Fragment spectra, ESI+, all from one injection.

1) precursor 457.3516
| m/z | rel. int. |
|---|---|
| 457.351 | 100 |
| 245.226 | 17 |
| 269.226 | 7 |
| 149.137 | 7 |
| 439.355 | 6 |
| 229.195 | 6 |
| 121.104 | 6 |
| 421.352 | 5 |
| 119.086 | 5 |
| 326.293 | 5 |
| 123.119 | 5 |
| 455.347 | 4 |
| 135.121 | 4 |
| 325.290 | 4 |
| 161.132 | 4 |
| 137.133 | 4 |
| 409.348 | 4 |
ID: Precursor loses CH4S to 409.348. Low-mass fragments fit 123.119 C9H15+, 121.104 C9H13+. Retention 8.0 min.

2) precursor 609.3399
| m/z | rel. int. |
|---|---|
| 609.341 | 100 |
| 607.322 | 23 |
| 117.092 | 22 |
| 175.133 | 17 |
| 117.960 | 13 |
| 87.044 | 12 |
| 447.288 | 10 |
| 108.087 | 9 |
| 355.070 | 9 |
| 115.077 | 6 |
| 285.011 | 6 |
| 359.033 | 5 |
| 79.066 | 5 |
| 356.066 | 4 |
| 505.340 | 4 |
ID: Precursor loses C6H10O5 to 447.288. Low-mass fragments fit 87.044 C4H7O2+. Retention 10.9 min.

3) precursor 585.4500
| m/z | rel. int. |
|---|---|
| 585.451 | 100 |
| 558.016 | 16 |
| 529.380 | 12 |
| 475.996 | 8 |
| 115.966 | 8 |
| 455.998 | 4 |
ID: The ion is C35H62NaO5+. This ion alone may not settle the call. Retention 11.1 min.

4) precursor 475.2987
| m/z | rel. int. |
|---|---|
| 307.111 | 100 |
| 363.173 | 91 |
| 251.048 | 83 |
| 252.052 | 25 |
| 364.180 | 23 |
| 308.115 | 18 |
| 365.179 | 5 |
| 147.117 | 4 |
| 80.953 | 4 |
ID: Ion C28H44O4P+, likely [M+H]+ of C28H43O4P; structure open. Retention 8.1 min.
Possible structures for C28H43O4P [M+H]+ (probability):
bis(2,4-ditert-butylphenyl) hydrogen phosphate, CC(C)(C)c1ccc(OP(=O)(O)Oc2ccc(C(C)(C)C)cc2C(C)(C)C)c(C(C)(C)C)c1, p=30%
bis(2,6-ditert-butylphenyl) hydrogen phosphate, CC(C)(C)c1cccc(C(C)(C)C)c1OP(=O)(O)Oc1c(C(C)(C)C)cccc1C(C)(C)C, p=7%
CC(C)(C)CC(C)(C)c1ccc(OP(=O)(O)Oc2ccc(C(C)(C)CC(C)(C)C)cc2)cc1, p=4%
bis(3,5-ditert-butylphenyl) hydrogen phosphate, CC(C)(C)c1cc(OP(=O)(O)Oc2cc(C(C)(C)C)cc(C(C)(C)C)c2)cc(C(C)(C)C)c1, p=3%
not listed, p=56%

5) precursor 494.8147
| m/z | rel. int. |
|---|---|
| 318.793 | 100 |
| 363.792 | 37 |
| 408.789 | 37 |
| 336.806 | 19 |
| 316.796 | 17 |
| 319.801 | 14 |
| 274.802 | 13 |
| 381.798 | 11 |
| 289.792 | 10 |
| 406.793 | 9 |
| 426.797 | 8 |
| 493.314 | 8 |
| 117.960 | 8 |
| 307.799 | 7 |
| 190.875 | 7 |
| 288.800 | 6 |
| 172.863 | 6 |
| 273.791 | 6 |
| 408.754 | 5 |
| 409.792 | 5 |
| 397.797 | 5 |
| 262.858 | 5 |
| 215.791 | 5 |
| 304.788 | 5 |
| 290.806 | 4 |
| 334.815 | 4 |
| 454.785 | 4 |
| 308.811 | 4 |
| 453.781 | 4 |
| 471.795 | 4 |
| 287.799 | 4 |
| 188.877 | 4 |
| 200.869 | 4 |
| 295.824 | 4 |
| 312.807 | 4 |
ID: Likely inorganic or metal-containing ion. Retention 11.2 min.

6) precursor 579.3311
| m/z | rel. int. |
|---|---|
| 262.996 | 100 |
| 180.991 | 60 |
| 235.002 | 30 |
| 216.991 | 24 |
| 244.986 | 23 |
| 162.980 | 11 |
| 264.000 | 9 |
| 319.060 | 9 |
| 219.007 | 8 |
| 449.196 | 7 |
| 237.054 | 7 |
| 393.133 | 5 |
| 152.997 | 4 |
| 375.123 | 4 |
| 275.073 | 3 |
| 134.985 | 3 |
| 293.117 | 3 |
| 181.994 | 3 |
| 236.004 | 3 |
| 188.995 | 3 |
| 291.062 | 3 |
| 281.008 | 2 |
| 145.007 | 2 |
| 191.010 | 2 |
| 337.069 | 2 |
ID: Ion C28H52O10P+, likely [M+H]+ of C28H51O10P; structure open. A better scan would help confirm this. Retention 8.3 min.
Possible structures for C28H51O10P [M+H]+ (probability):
CCCCOC(=O)CC(C(=O)OCCCC)P(=O)(OCCCC)C(CC(=O)OCCCC)C(=O)OCCCC (in silico), p=13%
not listed, p=87%

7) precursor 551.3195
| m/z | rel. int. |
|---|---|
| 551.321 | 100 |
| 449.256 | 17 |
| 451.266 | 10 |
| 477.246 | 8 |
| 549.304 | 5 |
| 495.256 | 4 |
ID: Candidate ion formulas, none certain: C28H48NaO9+, score 0.10. Precursor loses C4H8 to 495.256. Retention 8.5 min.

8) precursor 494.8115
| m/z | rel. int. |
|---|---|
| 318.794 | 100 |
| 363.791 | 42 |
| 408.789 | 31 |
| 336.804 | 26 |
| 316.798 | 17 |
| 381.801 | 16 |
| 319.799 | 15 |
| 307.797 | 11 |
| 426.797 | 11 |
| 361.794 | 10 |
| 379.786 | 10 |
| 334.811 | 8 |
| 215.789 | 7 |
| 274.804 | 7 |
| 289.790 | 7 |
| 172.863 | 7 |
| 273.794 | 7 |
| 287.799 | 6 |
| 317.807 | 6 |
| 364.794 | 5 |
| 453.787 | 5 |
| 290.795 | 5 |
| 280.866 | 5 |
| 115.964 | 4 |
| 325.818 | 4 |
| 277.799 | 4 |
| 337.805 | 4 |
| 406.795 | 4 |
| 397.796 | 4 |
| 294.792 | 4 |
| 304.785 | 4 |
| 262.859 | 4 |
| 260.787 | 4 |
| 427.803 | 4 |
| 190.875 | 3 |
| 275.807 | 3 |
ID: Likely inorganic or metal-containing ion. Retention 10.7 min.

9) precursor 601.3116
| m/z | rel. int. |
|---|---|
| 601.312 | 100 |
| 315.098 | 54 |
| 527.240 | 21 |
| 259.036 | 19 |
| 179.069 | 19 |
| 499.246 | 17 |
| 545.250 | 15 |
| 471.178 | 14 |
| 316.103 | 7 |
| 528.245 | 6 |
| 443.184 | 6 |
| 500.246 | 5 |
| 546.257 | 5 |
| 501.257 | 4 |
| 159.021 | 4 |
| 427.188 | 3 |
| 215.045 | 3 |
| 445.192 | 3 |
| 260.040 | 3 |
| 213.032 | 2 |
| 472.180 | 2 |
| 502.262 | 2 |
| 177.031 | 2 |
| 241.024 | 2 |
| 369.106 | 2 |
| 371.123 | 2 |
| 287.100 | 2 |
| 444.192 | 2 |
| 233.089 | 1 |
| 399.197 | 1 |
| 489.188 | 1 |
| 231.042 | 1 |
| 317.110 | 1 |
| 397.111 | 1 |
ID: Ion C28H51NaO10P+, likely [M+Na]+ of C28H51O10P; structure open. Retention 8.3 min.

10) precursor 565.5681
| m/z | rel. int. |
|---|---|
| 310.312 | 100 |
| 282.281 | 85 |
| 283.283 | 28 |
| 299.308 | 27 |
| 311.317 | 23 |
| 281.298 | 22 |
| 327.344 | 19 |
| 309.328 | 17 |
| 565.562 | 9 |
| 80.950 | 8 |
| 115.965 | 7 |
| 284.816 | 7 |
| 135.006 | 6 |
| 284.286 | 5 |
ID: Likely N-[2-(hexadecanoylamino)ethyl]octadecanamide, CCCCCCCCCCCCCCCCCC(=O)NCCNC(=O)CCCCCCCCCCCCCCC or a close isomer (C36H72N2O2, [M+H]+). Retention 9.7 min.
Possible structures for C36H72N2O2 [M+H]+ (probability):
N-[2-(hexadecanoylamino)ethyl]octadecanamide, CCCCCCCCCCCCCCCCCC(=O)NCCNC(=O)CCCCCCCCCCCCCCC, p=73%
not listed, p=27%

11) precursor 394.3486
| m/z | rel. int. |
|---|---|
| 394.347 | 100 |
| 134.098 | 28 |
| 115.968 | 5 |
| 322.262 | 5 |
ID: Tentatively DODPA, CC(C)(C)CC(C)(C)c1ccc(Nc2ccc(C(C)(C)CC(C)(C)C)cc2)cc1 (C28H43N, [M+H]+). Retention 10.0 min.
Possible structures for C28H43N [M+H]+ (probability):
DODPA, CC(C)(C)CC(C)(C)c1ccc(Nc2ccc(C(C)(C)CC(C)(C)C)cc2)cc1, p=67%
CCC(C)CC(C)(C)c1ccc(Nc2ccc(C(C)(C)CC(C)(C)C)cc2)cc1, p=6%
CC(C)CCC(C)(C)c1ccc(Nc2ccc(C(C)(C)CC(C)(C)C)cc2)cc1, p=4%
not listed, p=23%

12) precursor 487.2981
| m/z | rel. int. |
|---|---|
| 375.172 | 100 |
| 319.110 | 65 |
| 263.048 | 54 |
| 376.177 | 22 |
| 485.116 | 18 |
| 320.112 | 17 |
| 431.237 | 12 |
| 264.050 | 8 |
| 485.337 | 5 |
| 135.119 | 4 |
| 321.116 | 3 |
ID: Tentatively CC(C)(C)c1cc2c(c(C(C)(C)C)c1)OP(=O)(O)Oc1c(cc(C(C)(C)C)cc1C(C)(C)C)C2 (C29H43O4P, [M+H]+). Retention 7.8 min.
Possible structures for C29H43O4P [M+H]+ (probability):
CC(C)(C)c1cc2c(c(C(C)(C)C)c1)OP(=O)(O)Oc1c(cc(C(C)(C)C)cc1C(C)(C)C)C2, p=58%
not listed, p=42%

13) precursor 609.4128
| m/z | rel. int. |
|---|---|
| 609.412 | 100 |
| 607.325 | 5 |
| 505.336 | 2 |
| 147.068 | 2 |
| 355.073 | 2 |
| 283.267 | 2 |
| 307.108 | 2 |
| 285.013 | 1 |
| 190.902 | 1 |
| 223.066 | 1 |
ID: Likely siloxane background ion. A better scan would help confirm this. Retention 10.5 min.

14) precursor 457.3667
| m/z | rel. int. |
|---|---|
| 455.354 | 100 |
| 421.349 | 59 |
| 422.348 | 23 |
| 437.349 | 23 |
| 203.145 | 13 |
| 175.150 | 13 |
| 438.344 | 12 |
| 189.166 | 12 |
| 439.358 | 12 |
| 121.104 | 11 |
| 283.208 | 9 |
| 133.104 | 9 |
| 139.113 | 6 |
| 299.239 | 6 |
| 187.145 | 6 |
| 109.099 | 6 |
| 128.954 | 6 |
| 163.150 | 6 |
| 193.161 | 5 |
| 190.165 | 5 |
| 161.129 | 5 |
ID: Best ion formula, uncertain: C30H49O3+. A better scan would help confirm this. Retention 8.1 min.

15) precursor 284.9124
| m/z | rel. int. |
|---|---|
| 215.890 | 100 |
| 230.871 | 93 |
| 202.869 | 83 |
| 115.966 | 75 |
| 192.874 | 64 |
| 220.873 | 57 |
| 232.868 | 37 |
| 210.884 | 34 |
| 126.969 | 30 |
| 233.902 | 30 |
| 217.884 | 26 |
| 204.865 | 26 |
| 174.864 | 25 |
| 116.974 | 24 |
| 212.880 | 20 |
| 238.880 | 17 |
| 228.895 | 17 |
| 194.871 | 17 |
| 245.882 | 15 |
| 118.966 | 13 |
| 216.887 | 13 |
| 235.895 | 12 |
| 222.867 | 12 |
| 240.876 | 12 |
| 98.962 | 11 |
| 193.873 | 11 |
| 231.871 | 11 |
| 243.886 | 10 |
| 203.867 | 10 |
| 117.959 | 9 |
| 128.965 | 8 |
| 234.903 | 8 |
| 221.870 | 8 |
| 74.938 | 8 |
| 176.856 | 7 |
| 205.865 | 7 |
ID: Likely inorganic or metal-containing ion. Retention 10.7 min.

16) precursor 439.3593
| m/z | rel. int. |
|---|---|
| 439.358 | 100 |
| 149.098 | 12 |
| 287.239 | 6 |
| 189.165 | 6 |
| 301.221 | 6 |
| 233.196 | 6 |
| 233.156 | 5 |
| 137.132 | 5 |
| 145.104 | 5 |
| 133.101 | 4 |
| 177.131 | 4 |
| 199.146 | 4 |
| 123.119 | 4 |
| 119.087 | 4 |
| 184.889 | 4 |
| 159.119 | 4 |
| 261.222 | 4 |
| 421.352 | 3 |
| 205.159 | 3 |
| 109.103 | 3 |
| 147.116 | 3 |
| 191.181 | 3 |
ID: Ion C30H47O2+, likely [M+H]+ of C30H46O2; structure open. Retention 9.2 min.
Possible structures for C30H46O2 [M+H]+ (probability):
Olean-12-ene-3,11-dione, CC1(C)CCC2(C)CCC3(C)C(=CC(=O)C4C5(C)CCC(=O)C(C)(C)C5CCC43C)C2C1, p=21%
CC1(CO)CCC2(C)CCC3(C)C(=CC(=O)C4C5(C)CC=CC(C)(C)C5CCC43C)C2C1, p=9%
CC1CCC2(C)CCC3(C)C(=CC(=O)C4C5(C)CCC(=O)C(C)(C)C5CCC43C)C2C1C, p=9%
not listed, p=61%

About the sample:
Organism: Homo sapiens
Mass spectrometer: maXis
Study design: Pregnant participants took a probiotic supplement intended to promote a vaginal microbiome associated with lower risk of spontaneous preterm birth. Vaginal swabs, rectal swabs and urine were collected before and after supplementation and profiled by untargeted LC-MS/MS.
Sample: treatment: after probiotic supplement; method: C18 RP-UHPLC, positive, Bruker maXis Impact; material: vaginal swab; clinical group: pregnant
Data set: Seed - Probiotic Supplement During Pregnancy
